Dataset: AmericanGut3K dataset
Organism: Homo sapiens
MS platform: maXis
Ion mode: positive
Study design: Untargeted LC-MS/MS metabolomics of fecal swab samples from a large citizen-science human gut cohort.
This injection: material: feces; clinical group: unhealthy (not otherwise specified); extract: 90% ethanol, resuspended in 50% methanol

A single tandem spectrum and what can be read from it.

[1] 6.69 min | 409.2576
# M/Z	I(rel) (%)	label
85.0978	4.8
110.1044	4.3
115.0377	6.3	C5H7O3+
155.0711	3.2
177.1634	2.7	C13H21+
207.2105	4.7	C15H27+
235.1288	4.7
237.1084	3.2
254.9195	3.5
289.2151	3.0	C19H29O2+
291.2668	2.8	C20H35O+
295.1555	4.2
347.2485	2.7
349.2336	37.8	C21H33O4+ (loss of C2H4O2)
373.9623	3.2
407.2849	2.7
409.2571	100.0	C23H37O6+ (precursor)
Annotation?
Tentative composition C23H37O6+. Estimated probability 0.70.
Candidates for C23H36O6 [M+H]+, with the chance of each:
CCCCCCCCCCCC(Cc1c(O)c(OC)cc(O)c1C=O)OC(C)=O 0.16
other 0.84
